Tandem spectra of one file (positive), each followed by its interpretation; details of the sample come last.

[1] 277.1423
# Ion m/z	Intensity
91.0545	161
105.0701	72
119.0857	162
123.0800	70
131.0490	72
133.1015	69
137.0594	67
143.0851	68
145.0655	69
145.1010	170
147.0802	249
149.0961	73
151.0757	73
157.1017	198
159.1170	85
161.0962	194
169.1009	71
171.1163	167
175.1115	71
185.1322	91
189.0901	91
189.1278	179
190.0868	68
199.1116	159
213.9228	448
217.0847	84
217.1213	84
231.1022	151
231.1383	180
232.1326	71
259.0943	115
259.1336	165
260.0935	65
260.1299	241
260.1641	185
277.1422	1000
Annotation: Ion formula probably C16H21O4+. RT 5.5 min.
Peak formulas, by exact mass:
277.1422 = C16H21O4+ precursor
259.1336 = C16H19O3+
231.1383 = C15H19O2+
231.1022 = C14H15O3+
217.1213 = C14H17O2+
217.0847 = C13H13O3+
199.1116 = C14H15O+
189.1278 = C13H17O+
189.0901 = C12H13O2+
185.1322 = C14H17+
175.1115 = C12H15O+
171.1163 = C13H15+
169.1009 = C13H13+
161.0962 = C11H13O+
159.1170 = C12H15+
157.1017 = C12H13+
151.0757 = C9H11O2+
149.0961 = C10H13O+
147.0802 = C10H11O+
145.1010 = C11H13+
145.0655 = C10H9O+
143.0851 = C11H11+
137.0594 = C8H9O2+
133.1015 = C10H13+
131.0490 = C9H7O+
123.0800 = C8H11O+
119.0857 = C9H11+
105.0701 = C8H9+
91.0545 = C7H7+

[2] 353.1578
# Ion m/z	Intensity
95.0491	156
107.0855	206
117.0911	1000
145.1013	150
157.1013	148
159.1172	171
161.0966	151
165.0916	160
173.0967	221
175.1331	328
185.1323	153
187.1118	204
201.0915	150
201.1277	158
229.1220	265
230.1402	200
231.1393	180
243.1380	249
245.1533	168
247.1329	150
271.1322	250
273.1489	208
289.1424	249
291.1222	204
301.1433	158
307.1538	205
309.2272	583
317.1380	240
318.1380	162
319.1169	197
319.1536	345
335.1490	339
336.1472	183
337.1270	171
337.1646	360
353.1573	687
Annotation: Ion formula probably C18H25O7+. A better scan would help confirm this. RT 5.5 min.
Peak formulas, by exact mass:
353.1573 = C18H25O7+ precursor
337.1270 = C17H21O7+
335.1490 = C18H23O6+
319.1169 = C17H19O6+
317.1380 = C18H21O5+
307.1538 = C17H23O5+
291.1222 = C16H19O5+
289.1424 = C17H21O4+
273.1489 = C17H21O3+
271.1322 = C17H19O3+
247.1329 = C15H19O3+
245.1533 = C16H21O2+
243.1380 = C16H19O2+
231.1393 = C15H19O2+
229.1220 = C15H17O2+
201.1277 = C14H17O+
201.0915 = C13H13O2+
187.1118 = C13H15O+
185.1323 = C14H17+
175.1331 = C9H19O3+
173.0967 = C12H13O+
165.0916 = C10H13O2+
161.0966 = C11H13O+
159.1172 = C12H15+
157.1013 = C12H13+
145.1013 = C11H13+
117.0911 = C6H13O2+
107.0855 = C8H11+
95.0491 = C6H7O+

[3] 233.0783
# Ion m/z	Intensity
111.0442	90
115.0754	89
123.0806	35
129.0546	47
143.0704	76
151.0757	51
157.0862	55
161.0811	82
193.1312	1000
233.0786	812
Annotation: Ion formula probably C11H14NaO4+. A better scan would help confirm this. Some main peaks are unassigned, so the spectrum may be mixed. RT 5.6 min.

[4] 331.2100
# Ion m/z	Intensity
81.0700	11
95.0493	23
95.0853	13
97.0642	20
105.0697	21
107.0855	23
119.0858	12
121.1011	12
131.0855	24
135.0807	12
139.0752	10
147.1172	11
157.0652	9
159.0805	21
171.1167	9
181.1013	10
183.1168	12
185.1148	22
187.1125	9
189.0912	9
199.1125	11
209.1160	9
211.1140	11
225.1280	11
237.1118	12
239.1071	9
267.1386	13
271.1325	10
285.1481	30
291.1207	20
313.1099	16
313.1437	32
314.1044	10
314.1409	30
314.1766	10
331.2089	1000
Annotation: Ion formula probably C15H32NaO6+. Another ion of the same compound would help confirm this. RT 5.5 min.

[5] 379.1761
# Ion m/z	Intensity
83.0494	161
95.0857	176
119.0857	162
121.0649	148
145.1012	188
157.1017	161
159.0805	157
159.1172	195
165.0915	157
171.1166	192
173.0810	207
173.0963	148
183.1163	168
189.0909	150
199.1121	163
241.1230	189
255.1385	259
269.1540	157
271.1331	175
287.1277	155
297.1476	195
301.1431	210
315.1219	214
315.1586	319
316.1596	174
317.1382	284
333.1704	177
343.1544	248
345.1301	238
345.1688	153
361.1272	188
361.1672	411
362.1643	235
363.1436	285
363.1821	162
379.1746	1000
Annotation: Ion formula probably C20H27O7+. RT 5.6 min.
Peak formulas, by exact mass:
379.1746 = C20H27O7+ precursor
363.1436 = C19H23O7+
361.1672 = C20H25O6+
343.1544 = C20H23O5+
333.1704 = C19H25O5+
317.1382 = C18H21O5+
315.1586 = C19H23O4+
315.1219 = C18H19O5+
301.1431 = C18H21O4+
297.1476 = C19H21O3+
287.1277 = C17H19O4+
271.1331 = C17H19O3+
269.1540 = C18H21O2+
255.1385 = C17H19O2+
241.1230 = C16H17O2+
199.1121 = C14H15O+
189.0909 = C12H13O2+
183.1163 = C14H15+
173.0963 = C12H13O+
173.0810 = C8H13O4+
171.1166 = C13H15+
165.0915 = C10H13O2+
159.1172 = C12H15+
159.0805 = C11H11O+
157.1017 = C12H13+
145.1012 = C11H13+
121.0649 = C8H9O+
119.0857 = C9H11+
95.0857 = C7H11+
83.0494 = C5H7O+

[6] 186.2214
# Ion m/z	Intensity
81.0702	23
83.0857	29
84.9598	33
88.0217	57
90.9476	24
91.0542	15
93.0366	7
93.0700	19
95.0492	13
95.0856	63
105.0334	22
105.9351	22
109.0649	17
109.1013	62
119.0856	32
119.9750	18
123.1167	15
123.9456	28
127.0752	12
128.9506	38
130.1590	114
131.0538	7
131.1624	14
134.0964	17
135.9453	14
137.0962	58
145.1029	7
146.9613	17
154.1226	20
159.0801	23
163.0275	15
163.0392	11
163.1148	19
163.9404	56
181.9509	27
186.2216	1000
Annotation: Ion formula C12H28N+; adduct and structure open. RT 5.6 min.

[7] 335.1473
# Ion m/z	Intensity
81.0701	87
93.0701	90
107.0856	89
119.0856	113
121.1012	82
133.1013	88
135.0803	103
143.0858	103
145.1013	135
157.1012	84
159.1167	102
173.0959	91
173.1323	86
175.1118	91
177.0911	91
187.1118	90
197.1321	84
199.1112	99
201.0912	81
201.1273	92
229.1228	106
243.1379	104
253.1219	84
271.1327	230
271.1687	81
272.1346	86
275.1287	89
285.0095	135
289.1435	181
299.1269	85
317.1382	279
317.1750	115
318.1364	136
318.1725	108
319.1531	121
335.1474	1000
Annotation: Ion formula probably C18H23O6+. RT 5.6 min.
Peak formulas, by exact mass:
335.1474 = C18H23O6+ precursor
317.1382 = C18H21O5+
299.1269 = C18H19O4+
289.1435 = C17H21O4+
275.1287 = C16H19O4+
271.1327 = C17H19O3+
253.1219 = C17H17O2+
243.1379 = C16H19O2+
229.1228 = C15H17O2+
201.1273 = C14H17O+
201.0912 = C13H13O2+
199.1112 = C14H15O+
197.1321 = C15H17+
187.1118 = C13H15O+
177.0911 = C11H13O2+
175.1118 = C12H15O+
173.1323 = C13H17+
173.0959 = C12H13O+
159.1167 = C12H15+
157.1012 = C12H13+
145.1013 = C11H13+
143.0858 = C11H11+
135.0803 = C9H11O+
133.1013 = C10H13+
121.1012 = C9H13+
119.0856 = C9H11+
107.0856 = C8H11+
93.0701 = C7H9+
81.0701 = C6H9+

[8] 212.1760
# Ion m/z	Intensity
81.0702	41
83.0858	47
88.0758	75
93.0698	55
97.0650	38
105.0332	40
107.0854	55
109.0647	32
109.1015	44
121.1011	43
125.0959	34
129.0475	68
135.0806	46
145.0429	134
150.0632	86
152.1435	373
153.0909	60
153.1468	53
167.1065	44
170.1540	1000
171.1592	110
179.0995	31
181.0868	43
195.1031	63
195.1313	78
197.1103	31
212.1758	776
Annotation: Likely formula C11H21N3O ([M+H]+, ion C11H22N3O+). A better scan would help confirm this. RT 5.5 min.
Peak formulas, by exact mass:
212.1758 = C11H22N3O+ precursor
170.1540 = C10H20NO+
152.1435 = C10H18N+
121.1011 = C9H13+
109.1015 = C8H13+
107.0854 = C8H11+
105.0332 = C7H5O+
93.0698 = C7H9+
88.0758 = C4H10NO+
83.0858 = C6H11+
81.0702 = C6H9+

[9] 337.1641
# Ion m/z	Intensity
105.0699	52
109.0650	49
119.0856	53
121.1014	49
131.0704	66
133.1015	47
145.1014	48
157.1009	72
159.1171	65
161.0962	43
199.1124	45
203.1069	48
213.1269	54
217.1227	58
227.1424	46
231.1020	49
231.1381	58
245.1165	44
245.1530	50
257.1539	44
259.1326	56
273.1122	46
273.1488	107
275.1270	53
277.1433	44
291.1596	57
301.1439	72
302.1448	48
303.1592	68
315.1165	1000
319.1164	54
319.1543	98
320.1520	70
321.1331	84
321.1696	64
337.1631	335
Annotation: Likely formula C18H24O6 ([M+H]+, ion C18H25O6+). Some main peaks are unassigned, so the spectrum may be mixed. RT 5.6 min.

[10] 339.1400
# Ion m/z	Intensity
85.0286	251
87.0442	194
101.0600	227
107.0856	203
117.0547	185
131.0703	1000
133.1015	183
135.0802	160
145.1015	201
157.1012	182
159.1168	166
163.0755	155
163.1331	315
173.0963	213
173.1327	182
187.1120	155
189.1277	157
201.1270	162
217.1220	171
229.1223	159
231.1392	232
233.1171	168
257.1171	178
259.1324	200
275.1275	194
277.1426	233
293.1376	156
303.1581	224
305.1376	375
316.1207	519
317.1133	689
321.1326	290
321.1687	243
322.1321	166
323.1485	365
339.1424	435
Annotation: Ion formula probably C15H24NaO7+. The call may need more than this one scan. RT 5.6 min.
Peak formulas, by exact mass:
339.1424 = C15H24NaO7+ precursor
321.1326 = C15H22NaO6+
293.1376 = C14H22NaO5+
277.1426 = C14H22NaO4+
275.1275 = C14H20NaO4+
259.1324 = C14H20NaO3+
233.1171 = C14H17O3+
217.1220 = C14H17O2+
201.1270 = C14H17O+
189.1277 = C13H17O+
187.1120 = C13H15O+
173.1327 = C13H17+
173.0963 = C12H13O+
163.1331 = C8H19O3+
163.0755 = C10H11O2+
159.1168 = C12H15+
157.1012 = C12H13+
145.1015 = C11H13+
135.0802 = C9H11O+
133.1015 = C10H13+
131.0703 = C6H11O3+
117.0547 = C5H9O3+
107.0856 = C8H11+
101.0600 = C5H9O2+
87.0442 = C4H7O2+
85.0286 = C4H5O2+

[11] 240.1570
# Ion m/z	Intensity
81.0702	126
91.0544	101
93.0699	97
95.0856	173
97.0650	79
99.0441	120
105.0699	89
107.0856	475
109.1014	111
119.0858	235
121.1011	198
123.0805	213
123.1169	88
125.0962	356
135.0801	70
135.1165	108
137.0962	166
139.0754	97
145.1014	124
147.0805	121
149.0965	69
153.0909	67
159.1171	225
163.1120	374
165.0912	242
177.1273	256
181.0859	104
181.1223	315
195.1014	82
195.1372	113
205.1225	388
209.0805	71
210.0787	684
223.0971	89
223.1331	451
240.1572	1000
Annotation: Not annotated. RT 5.6 min.

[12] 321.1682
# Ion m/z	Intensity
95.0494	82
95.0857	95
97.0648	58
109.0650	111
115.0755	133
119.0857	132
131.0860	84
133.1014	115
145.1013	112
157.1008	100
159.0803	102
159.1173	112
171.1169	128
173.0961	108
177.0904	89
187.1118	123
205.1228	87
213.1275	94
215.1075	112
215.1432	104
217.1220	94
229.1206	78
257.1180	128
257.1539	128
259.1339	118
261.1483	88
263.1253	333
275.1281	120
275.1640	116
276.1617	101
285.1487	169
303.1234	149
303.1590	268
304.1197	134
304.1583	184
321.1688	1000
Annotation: Ion formula probably C18H25O5+. RT 5.7 min.
Peak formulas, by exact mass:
321.1688 = C18H25O5+ precursor
303.1590 = C18H23O4+
285.1487 = C18H21O3+
275.1640 = C17H23O3+
275.1281 = C16H19O4+
261.1483 = C16H21O3+
259.1339 = C16H19O3+
257.1539 = C17H21O2+
257.1180 = C16H17O3+
217.1220 = C14H17O2+
215.1432 = C15H19O+
215.1075 = C14H15O2+
213.1275 = C15H17O+
205.1228 = C13H17O2+
187.1118 = C13H15O+
177.0904 = C11H13O2+
173.0961 = C12H13O+
171.1169 = C13H15+
159.1173 = C12H15+
159.0803 = C11H11O+
157.1008 = C12H13+
145.1013 = C11H13+
133.1014 = C10H13+
131.0860 = C10H11+
119.0857 = C9H11+
115.0755 = C6H11O2+
109.0650 = C7H9O+
97.0648 = C6H9O+
95.0857 = C7H11+
95.0494 = C6H7O+

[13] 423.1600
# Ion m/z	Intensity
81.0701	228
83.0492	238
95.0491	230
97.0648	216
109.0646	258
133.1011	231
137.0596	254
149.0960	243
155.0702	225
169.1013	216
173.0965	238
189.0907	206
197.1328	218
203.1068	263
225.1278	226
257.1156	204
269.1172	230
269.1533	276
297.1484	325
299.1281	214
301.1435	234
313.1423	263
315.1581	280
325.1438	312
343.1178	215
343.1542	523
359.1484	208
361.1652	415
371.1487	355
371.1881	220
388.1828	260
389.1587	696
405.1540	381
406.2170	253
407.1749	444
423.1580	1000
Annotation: Low-mass fragments fit 169.1013 C13H13+, 133.1011 C10H13+, 81.0701 C6H9+. RT 5.6 min.

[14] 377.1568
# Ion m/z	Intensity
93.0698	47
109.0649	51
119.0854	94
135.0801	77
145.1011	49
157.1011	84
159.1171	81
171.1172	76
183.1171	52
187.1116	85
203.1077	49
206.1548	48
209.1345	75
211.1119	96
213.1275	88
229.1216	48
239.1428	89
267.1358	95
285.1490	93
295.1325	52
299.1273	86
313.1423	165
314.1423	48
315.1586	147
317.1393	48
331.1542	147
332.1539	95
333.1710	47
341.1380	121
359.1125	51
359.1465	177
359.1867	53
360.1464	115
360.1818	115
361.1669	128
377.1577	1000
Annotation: Likely formula C20H24O7 ([M+H]+, ion C20H25O7+). RT 5.6 min.
Peak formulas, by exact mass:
377.1577 = C20H25O7+ precursor
359.1465 = C20H23O6+
341.1380 = C20H21O5+
333.1710 = C19H25O5+
331.1542 = C19H23O5+
317.1393 = C18H21O5+
315.1586 = C19H23O4+
313.1423 = C19H21O4+
299.1273 = C18H19O4+
295.1325 = C19H19O3+
285.1490 = C18H21O3+
239.1428 = C17H19O+
229.1216 = C15H17O2+
213.1275 = C15H17O+
211.1119 = C15H15O+
203.1077 = C13H15O2+
187.1116 = C13H15O+
183.1171 = C14H15+
171.1172 = C13H15+
159.1171 = C12H15+
157.1011 = C12H13+
145.1011 = C11H13+
135.0801 = C9H11O+
119.0854 = C9H11+
109.0649 = C7H9O+
93.0698 = C7H9+

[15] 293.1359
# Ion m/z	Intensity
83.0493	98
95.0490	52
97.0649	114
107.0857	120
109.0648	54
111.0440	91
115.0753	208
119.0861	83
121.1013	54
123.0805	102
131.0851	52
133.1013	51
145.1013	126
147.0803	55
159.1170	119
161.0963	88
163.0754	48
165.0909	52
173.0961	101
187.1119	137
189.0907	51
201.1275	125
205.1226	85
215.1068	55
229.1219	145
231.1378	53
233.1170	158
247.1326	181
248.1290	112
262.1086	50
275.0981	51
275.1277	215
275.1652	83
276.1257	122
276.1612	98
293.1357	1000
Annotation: Ion formula probably C14H22NaO5+. RT 5.5 min.
Peak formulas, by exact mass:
293.1357 = C14H22NaO5+ precursor
233.1170 = C14H17O3+
215.1068 = C14H15O2+
205.1226 = C13H17O2+
201.1275 = C14H17O+
189.0907 = C12H13O2+
187.1119 = C13H15O+
173.0961 = C12H13O+
165.0909 = C10H13O2+
163.0754 = C10H11O2+
161.0963 = C11H13O+
159.1170 = C12H15+
147.0803 = C10H11O+
145.1013 = C11H13+
133.1013 = C10H13+
131.0851 = C10H11+
123.0805 = C8H11O+
121.1013 = C9H13+
119.0861 = C9H11+
115.0753 = C6H11O2+
111.0440 = C6H7O2+
109.0648 = C7H9O+
107.0857 = C8H11+
97.0649 = C6H9O+
95.0490 = C6H7O+
83.0493 = C5H7O+

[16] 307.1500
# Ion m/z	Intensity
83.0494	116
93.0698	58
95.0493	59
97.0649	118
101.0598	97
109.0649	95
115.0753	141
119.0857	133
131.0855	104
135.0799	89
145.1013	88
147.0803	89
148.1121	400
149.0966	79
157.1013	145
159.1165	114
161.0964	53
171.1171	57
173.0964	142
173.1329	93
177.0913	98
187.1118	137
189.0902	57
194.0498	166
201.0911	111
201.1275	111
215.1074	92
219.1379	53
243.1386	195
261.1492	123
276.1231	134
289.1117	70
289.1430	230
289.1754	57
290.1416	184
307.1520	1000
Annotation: Low-mass fragments fit 173.1329 C13H17+, 171.1171 C13H15+, 157.1013 C12H13+, 149.0966 C10H13O+, 145.1013 C11H13+, 131.0855 C10H11+, 119.0857 C9H11+, 93.0698 C7H9+. RT 5.6 min.

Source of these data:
Source given for the study: environmental samples
Instrument: Q Exactive
Study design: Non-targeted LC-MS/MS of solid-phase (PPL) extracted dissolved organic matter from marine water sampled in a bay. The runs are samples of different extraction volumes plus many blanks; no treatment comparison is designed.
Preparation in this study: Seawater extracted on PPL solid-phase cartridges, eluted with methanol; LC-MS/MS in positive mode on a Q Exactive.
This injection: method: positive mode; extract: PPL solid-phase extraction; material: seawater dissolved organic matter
Title: Marine DOM Hawaii K-Bay Survey
